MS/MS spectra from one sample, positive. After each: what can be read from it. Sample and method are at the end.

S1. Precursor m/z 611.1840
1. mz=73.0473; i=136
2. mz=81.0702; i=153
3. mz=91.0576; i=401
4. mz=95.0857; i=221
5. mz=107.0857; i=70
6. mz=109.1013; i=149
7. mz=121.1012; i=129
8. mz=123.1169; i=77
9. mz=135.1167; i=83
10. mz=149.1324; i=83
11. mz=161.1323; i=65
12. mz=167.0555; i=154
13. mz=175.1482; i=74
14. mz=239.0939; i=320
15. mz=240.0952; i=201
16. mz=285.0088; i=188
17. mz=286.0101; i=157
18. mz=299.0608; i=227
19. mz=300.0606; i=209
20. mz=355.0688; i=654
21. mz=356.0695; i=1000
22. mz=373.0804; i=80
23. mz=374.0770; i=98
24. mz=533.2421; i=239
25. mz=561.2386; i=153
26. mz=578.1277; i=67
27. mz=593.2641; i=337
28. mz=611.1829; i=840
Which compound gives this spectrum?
By mass alone: 161.1323 C12H17+, 149.1324 C11H17+, 135.1167 C10H15+, 123.1169 C9H15+, 121.1012 C9H13+, 109.1013 C8H13+, 107.0857 C8H11+, 95.0857 C7H11+, 81.0702 C6H9+. Retention 19.0 min.

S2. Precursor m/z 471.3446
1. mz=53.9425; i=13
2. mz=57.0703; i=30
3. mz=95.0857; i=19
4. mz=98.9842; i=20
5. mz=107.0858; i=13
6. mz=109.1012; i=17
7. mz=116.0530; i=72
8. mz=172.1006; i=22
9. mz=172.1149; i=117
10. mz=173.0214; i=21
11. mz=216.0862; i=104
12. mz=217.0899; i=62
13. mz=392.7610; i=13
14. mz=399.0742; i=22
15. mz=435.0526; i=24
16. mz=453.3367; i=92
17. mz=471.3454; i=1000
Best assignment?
Tentative composition C30H47O4+. This scan alone may not settle the call. Retention 16.7 min.

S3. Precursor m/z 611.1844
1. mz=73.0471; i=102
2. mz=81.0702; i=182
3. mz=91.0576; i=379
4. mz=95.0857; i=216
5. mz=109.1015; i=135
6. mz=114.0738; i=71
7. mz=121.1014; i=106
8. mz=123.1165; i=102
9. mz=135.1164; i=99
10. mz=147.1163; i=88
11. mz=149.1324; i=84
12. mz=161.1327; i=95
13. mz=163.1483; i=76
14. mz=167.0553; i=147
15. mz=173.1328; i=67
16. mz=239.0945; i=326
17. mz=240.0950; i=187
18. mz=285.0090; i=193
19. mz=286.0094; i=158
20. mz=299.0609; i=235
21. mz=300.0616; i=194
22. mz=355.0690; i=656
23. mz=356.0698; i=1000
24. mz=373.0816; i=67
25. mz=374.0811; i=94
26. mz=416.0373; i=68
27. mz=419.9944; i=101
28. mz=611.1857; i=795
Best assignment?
By mass alone: 173.1328 C13H17+, 163.1483 C12H19+, 161.1327 C12H17+, 149.1324 C11H17+, 147.1163 C11H15+, 135.1164 C10H15+, 123.1165 C9H15+, 121.1014 C9H13+, 109.1015 C8H13+, 95.0857 C7H11+, 81.0702 C6H9+. Retention 18.6 min.

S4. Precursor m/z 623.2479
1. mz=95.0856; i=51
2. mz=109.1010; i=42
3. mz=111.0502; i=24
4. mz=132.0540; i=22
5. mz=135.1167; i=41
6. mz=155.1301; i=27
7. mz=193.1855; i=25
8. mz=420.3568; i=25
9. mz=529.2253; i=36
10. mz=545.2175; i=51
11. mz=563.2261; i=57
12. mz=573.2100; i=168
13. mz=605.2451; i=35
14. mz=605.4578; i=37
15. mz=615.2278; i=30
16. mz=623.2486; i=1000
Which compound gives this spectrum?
Precursor loses C2H4O2 to 563.2261. By mass alone: 135.1167 C10H15+, 109.1010 C8H13+, 95.0856 C7H11+. Retention 18.9 min.

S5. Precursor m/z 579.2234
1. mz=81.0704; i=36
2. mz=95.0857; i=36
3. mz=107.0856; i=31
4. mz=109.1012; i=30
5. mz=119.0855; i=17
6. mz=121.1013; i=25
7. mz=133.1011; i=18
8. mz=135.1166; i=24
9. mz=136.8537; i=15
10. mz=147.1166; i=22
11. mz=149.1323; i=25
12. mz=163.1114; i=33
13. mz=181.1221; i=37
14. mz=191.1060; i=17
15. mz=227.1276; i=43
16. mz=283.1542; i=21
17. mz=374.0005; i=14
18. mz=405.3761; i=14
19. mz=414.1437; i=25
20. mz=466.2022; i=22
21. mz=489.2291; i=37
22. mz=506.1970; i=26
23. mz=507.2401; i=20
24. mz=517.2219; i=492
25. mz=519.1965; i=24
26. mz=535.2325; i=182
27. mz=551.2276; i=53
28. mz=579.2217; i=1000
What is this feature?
Precursor loses CO to 551.2276. By mass alone: 163.1114 C11H15O+, 121.1013 C9H13+, 109.1012 C8H13+, 107.0856 C8H11+, 95.0857 C7H11+. Retention 18.2 min.

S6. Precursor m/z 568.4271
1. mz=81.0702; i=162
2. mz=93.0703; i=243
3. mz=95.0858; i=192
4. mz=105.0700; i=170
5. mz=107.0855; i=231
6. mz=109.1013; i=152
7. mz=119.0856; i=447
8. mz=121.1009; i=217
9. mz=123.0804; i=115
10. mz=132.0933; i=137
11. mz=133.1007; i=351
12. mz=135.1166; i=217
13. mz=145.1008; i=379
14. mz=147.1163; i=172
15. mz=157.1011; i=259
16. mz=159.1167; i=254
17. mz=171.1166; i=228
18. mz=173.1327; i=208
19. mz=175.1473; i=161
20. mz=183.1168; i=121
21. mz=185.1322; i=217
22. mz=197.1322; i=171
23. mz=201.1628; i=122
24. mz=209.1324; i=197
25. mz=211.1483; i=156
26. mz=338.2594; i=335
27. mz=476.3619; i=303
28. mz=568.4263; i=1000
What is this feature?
Candidate ion formulas, none certain: C36H59NO2P+ (94% of fragment height). By mass alone: 173.1327 C13H17+, 171.1166 C13H15+, 159.1167 C12H15+, 157.1011 C12H13+, 147.1163 C11H15+, 145.1008 C11H13+, 135.1166 C10H15+, 133.1007 C10H13+, 123.0804 C8H11O+, 121.1009 C9H13+, 119.0856 C9H11+, 109.1013 C8H13+, 107.0855 C8H11+, 105.0700 C8H9+, 95.0858 C7H11+, 81.0702 C6H9+. Retention 18.2 min.

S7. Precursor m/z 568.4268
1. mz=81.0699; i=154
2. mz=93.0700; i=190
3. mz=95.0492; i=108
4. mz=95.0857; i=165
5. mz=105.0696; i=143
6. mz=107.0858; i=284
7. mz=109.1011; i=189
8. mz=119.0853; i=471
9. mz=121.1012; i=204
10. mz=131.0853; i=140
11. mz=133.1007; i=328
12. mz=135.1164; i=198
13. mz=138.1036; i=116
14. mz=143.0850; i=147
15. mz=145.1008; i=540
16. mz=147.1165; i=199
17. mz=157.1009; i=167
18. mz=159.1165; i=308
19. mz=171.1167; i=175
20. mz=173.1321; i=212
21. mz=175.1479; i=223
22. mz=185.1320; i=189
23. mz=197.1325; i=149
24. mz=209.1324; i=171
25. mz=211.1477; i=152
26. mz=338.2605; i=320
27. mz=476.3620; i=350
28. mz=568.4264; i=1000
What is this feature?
By mass alone: 173.1321 C13H17+, 171.1167 C13H15+, 159.1165 C12H15+, 157.1009 C12H13+, 147.1165 C11H15+, 145.1008 C11H13+, 143.0850 C11H11+, 135.1164 C10H15+, 133.1007 C10H13+, 131.0853 C10H11+, 121.1012 C9H13+, 119.0853 C9H11+, 109.1011 C8H13+, 107.0858 C8H11+, 105.0696 C8H9+, 95.0857 C7H11+, 95.0492 C6H7O+, 93.0700 C7H9+, 81.0699 C6H9+. Retention 17.7 min.

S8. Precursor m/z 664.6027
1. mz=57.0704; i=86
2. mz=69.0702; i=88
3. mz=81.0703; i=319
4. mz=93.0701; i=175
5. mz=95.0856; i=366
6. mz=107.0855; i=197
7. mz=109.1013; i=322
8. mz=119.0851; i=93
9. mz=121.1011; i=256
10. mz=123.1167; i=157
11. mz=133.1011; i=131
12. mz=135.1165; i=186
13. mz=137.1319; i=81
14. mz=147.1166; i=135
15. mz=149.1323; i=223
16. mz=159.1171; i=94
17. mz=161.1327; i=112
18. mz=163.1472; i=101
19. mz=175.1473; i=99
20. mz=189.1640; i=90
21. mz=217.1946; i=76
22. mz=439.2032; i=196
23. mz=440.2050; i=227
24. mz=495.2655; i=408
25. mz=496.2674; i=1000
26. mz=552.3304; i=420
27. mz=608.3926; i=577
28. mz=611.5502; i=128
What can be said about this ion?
By mass alone: 161.1327 C12H17+, 159.1171 C12H15+, 149.1323 C11H17+, 147.1166 C11H15+, 137.1319 C10H17+, 135.1165 C10H15+, 133.1011 C10H13+, 123.1167 C9H15+, 121.1011 C9H13+, 119.0851 C9H11+, 109.1013 C8H13+, 107.0855 C8H11+, 95.0856 C7H11+, 93.0701 C7H9+, 69.0702 C5H9+. Retention 19.6 min.

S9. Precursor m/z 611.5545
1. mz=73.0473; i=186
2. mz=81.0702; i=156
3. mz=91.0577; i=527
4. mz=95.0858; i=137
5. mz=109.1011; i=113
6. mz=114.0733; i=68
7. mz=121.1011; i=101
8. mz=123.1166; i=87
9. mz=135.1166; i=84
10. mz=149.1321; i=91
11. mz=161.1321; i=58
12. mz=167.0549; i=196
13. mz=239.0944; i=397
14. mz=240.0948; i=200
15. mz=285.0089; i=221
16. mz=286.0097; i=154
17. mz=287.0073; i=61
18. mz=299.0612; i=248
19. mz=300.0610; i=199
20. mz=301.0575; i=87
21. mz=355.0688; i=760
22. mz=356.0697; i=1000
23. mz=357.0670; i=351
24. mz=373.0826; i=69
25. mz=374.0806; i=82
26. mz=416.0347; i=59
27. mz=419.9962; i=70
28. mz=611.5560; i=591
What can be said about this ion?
By mass alone: 161.1321 C12H17+, 149.1321 C11H17+, 135.1166 C10H15+, 123.1166 C9H15+, 121.1011 C9H13+, 109.1011 C8H13+, 95.0858 C7H11+, 81.0702 C6H9+. Retention 18.9 min.

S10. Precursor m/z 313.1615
1. mz=57.0703; i=16; ion=C4H9+
2. mz=62.9661; i=6
3. mz=69.0703; i=6
4. mz=71.0860; i=12; ion=C5H11+
5. mz=81.0702; i=10
6. mz=83.0860; i=13; ion=C6H11+
7. mz=92.0316; i=6
8. mz=94.8828; i=6
9. mz=95.0856; i=15; ion=C7H11+
10. mz=96.9949; i=11
11. mz=97.1013; i=9
12. mz=109.1009; i=8
13. mz=111.1172; i=10
14. mz=121.1008; i=8
15. mz=123.1174; i=7
16. mz=147.0680; i=7
17. mz=167.0710; i=6
18. mz=177.9080; i=6
19. mz=187.1490; i=6
20. mz=225.0726; i=21; ion=C9H14NaO5+ loss of C5H12O
21. mz=226.0799; i=7
22. mz=229.0680; i=10
23. mz=239.0873; i=10
24. mz=254.2450; i=7
25. mz=272.2577; i=159
26. mz=296.1585; i=272
27. mz=313.1612; i=1000; ion=precursor
Best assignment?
Tentative composition C14H26NaO6+. The call may need more than this one scan. (p = 0.68). Retention 17.5 min.

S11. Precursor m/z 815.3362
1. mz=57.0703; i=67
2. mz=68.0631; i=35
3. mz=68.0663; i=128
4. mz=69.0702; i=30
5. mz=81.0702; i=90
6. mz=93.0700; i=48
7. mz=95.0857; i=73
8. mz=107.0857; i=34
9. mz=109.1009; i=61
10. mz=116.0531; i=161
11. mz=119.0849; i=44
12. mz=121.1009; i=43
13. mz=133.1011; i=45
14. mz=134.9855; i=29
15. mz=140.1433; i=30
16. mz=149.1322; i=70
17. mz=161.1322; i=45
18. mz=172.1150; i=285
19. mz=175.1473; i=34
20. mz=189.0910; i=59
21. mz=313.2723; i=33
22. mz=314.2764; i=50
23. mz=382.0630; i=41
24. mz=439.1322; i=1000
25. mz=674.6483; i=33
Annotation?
By mass alone: 149.1322 C11H17+, 109.1009 C8H13+, 95.0857 C7H11+, 81.0702 C6H9+. Retention 19.5 min.

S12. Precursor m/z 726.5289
1. mz=67.0545; i=72; ion=C5H7+
2. mz=81.0700; i=40; ion=C6H9+
3. mz=93.0699; i=40
4. mz=95.0494; i=70; ion=C6H7O+
5. mz=107.0854; i=91; ion=C8H11+
6. mz=123.1170; i=38
7. mz=133.1010; i=55; ion=C10H13+
8. mz=145.1005; i=45; ion=C11H13+
9. mz=147.1167; i=48; ion=C11H15+
10. mz=153.0906; i=57; ion=C9H13O2+
11. mz=175.1112; i=147; ion=C12H15O+
12. mz=263.1423; i=46; ion=C19H19O+
13. mz=281.1531; i=626; ion=C19H21O2+
14. mz=283.1683; i=71; ion=C19H23O2+
15. mz=299.1636; i=171; ion=C19H23O3+
16. mz=301.1799; i=47; ion=C19H25O3+
17. mz=311.1995; i=53; ion=C21H27O2+
18. mz=323.1990; i=39
19. mz=341.2104; i=46; ion=C22H29O3+
20. mz=371.2357; i=38
21. mz=389.2462; i=67; ion=C27H33O2+
22. mz=417.2398; i=189
23. mz=435.2505; i=204
24. mz=453.2639; i=105; ion=C28H37O5+
25. mz=455.2781; i=45; ion=C28H39O5+
26. mz=471.2699; i=99
27. mz=685.4326; i=138
28. mz=709.5026; i=1000; ion=C44H69O7+ loss of NH3
What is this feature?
Tentative composition C44H72NO7+. (p = 0.79). Retention 19.2 min.

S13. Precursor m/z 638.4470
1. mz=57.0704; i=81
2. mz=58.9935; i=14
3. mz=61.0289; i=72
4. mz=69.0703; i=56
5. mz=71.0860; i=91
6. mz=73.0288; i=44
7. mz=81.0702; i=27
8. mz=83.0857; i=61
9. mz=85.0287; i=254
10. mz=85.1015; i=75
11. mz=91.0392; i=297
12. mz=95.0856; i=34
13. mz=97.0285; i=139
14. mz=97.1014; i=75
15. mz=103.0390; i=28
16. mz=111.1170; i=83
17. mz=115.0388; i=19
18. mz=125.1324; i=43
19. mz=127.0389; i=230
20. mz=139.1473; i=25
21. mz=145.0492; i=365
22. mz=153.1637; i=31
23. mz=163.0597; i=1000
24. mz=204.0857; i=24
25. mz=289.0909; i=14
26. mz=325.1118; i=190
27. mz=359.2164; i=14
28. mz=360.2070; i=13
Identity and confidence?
By mass alone: 163.0597 C6H11O5+, 145.0492 C6H9O4+, 127.0389 C6H7O3+, 111.1170 C8H15+, 97.1014 C7H13+, 97.0285 C5H5O2+, 91.0392 C3H7O3+, 85.1015 C6H13+, 85.0287 C4H5O2+, 83.0857 C6H11+. Commonly read as 163.0597 (hexose oxonium), though other structures fit. Retention 17.3 min.

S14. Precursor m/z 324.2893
1. mz=57.0704; i=84; ion=C4H9+
2. mz=69.0702; i=83; ion=C5H9+
3. mz=71.0858; i=52; ion=C5H11+
4. mz=81.0700; i=54; ion=C6H9+
5. mz=83.0857; i=67; ion=C6H11+
6. mz=95.0857; i=60; ion=C7H11+
7. mz=97.1012; i=57; ion=C7H13+
8. mz=107.0855; i=58; ion=C8H11+
9. mz=109.1013; i=44; ion=C8H13+
10. mz=111.0441; i=466; ion=C6H7O2+
11. mz=121.1009; i=42; ion=C9H13+
12. mz=135.1167; i=34; ion=C10H15+ loss of C10H23NO2
13. mz=149.0957; i=40; ion=C10H13O+ loss of C10H25NO
14. mz=153.0906; i=51; ion=C9H13O2+ loss of C11H25N
15. mz=163.1113; i=38; ion=C11H15O+ loss of C9H23NO
16. mz=167.1066; i=170; ion=C10H15O2+ loss of C10H23N
17. mz=177.1274; i=44; ion=C12H17O+ loss of C8H21NO
18. mz=181.1216; i=126; ion=C11H17O2+ loss of C9H21N
19. mz=195.1377; i=132; ion=C12H19O2+ loss of C8H19N
20. mz=209.1534; i=143; ion=C13H21O2+ loss of C7H17N
21. mz=219.1740; i=35
22. mz=223.1683; i=189; ion=C14H23O2+ loss of C6H15N
23. mz=237.1839; i=204; ion=C15H25O2+ loss of C5H13N
24. mz=251.2002; i=198; ion=C16H27O2+ loss of C4H11N
25. mz=265.2150; i=45; ion=C17H29O2+ loss of C3H9N
26. mz=289.2513; i=44; ion=C20H33O+ loss of H2O + NH3
27. mz=307.2627; i=176; ion=C20H35O2+ loss of NH3
28. mz=324.2883; i=1000; ion=precursor
Best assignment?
C20H38NO2+; most likely C20H34O2 as [M+NH4]+. No structure assigned. (p = 0.83). Retention 18.3 min.

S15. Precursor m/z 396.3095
1. mz=69.0703; i=228; ion=C5H9+
2. mz=70.0657; i=142; ion=C4H8N+
3. mz=83.0861; i=154; ion=C6H11+
4. mz=95.0859; i=276; ion=C7H11+
5. mz=99.0441; i=525; ion=C5H7O2+
6. mz=101.0593; i=162; ion=C5H9O2+
7. mz=107.0850; i=158; ion=C8H11+
8. mz=109.1013; i=904; ion=C8H13+
9. mz=115.0866; i=211
10. mz=119.0858; i=161; ion=C9H11+
11. mz=121.1005; i=239; ion=C9H13+
12. mz=133.1004; i=135; ion=C10H13+
13. mz=135.1167; i=247; ion=C10H15+
14. mz=147.1163; i=159; ion=C11H15+
15. mz=151.1107; i=205; ion=C10H15O+
16. mz=189.1630; i=269; ion=C14H21+
17. mz=203.1796; i=297; ion=C15H23+ loss of C8H19NO4
18. mz=215.1413; i=176
19. mz=215.1789; i=302; ion=C16H23+ loss of C7H19NO4
20. mz=217.1942; i=569; ion=C16H25+ loss of C7H17NO4
21. mz=223.1333; i=205; ion=C13H19O3+ loss of C10H23NO
22. mz=247.1376; i=136
23. mz=325.2535; i=257
24. mz=343.2615; i=392
25. mz=361.2720; i=1000
26. mz=378.3718; i=175
27. mz=379.3037; i=185
What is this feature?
Tentative composition C23H42NO4+. (p = 0.66). Retention 16.7 min.

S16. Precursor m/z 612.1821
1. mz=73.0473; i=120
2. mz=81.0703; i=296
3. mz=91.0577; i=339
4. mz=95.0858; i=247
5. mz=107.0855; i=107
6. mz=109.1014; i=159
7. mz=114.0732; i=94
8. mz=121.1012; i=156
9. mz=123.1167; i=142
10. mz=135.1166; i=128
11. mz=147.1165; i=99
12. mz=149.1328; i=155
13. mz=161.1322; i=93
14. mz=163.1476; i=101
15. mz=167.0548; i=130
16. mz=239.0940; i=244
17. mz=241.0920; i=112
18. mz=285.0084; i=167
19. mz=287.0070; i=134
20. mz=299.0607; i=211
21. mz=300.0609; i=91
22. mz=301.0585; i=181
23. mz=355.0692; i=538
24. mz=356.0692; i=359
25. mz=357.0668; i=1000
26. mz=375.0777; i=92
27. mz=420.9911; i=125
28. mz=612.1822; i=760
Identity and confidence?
By mass alone: 163.1476 C12H19+, 161.1322 C12H17+, 147.1165 C11H15+, 135.1166 C10H15+, 123.1167 C9H15+, 121.1012 C9H13+, 109.1014 C8H13+, 107.0855 C8H11+, 95.0858 C7H11+, 81.0703 C6H9+. Retention 18.7 min.

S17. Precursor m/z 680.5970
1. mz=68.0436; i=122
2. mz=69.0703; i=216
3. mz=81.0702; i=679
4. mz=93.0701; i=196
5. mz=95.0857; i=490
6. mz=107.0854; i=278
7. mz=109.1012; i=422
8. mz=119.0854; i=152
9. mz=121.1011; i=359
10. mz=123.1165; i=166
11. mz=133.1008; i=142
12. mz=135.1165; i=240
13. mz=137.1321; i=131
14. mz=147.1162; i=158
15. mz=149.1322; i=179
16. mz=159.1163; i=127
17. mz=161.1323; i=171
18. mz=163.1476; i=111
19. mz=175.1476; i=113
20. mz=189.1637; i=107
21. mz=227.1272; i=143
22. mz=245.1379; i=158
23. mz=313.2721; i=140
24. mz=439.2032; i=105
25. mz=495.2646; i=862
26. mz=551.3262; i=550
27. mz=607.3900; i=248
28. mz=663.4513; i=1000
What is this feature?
By mass alone: 163.1476 C12H19+, 161.1323 C12H17+, 159.1163 C12H15+, 149.1322 C11H17+, 147.1162 C11H15+, 137.1321 C10H17+, 135.1165 C10H15+, 133.1008 C10H13+, 123.1165 C9H15+, 121.1011 C9H13+, 119.0854 C9H11+, 109.1012 C8H13+, 107.0854 C8H11+, 95.0857 C7H11+, 93.0701 C7H9+, 81.0702 C6H9+. Retention 18.5 min.

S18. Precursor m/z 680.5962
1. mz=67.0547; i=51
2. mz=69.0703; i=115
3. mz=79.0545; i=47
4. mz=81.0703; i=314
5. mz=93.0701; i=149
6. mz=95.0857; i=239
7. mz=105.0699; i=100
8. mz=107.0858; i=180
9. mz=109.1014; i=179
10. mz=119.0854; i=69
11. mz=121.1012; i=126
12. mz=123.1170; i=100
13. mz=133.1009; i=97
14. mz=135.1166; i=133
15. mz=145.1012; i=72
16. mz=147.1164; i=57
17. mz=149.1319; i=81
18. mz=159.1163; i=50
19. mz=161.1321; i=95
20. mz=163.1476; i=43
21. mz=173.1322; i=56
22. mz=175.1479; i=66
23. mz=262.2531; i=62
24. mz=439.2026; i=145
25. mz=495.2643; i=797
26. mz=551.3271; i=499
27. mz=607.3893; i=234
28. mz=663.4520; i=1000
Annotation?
By mass alone: 173.1322 C13H17+, 161.1321 C12H17+, 159.1163 C12H15+, 149.1319 C11H17+, 147.1164 C11H15+, 145.1012 C11H13+, 135.1166 C10H15+, 133.1009 C10H13+, 123.1170 C9H15+, 121.1012 C9H13+, 119.0854 C9H11+, 109.1014 C8H13+, 107.0858 C8H11+, 105.0699 C8H9+, 95.0857 C7H11+, 93.0701 C7H9+. Retention 19.3 min.

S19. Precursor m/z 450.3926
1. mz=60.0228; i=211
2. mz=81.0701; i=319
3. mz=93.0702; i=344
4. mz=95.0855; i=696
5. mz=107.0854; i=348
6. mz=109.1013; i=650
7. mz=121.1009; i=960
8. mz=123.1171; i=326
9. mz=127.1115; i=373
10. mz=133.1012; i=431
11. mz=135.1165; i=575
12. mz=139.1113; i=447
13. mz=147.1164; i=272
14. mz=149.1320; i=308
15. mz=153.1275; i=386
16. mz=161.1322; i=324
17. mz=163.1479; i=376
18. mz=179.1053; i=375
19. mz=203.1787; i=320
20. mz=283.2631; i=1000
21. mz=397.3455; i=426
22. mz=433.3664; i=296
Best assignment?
Candidate ion formulas, none certain: C28H52NO3+ (95% of fragment height). Assuming C28H52NO3+: peaks explained: 433.3664 C28H49O3+, 397.3455 C28H45O+, 283.2631 C18H35O2+, 203.1787 C15H23+, 163.1479 C12H19+, 161.1322 C12H17+, 153.1275 C10H17O+, 149.1320 C11H17+, 147.1164 C11H15+, 139.1113 C9H15O+, 135.1165 C10H15+, 133.1012 C10H13+, 127.1115 C8H15O+, 123.1171 C9H15+, 121.1009 C9H13+, 109.1013 C8H13+, 107.0854 C8H11+, 95.0855 C7H11+, 93.0702 C7H9+, 81.0701 C6H9+. Precursor loses NH3 to 433.3664. Retention 18.5 min.

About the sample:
Source: Solanum
Instrument: Q Exactive Plus
Preparation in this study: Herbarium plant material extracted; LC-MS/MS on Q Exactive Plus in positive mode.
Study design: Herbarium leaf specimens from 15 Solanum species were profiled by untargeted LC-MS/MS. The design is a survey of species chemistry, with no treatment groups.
Method: positive mode, Q Exactive Plus
Material: herbarium plant specimen
Title: RFA Herbarium Solanum samples 2018
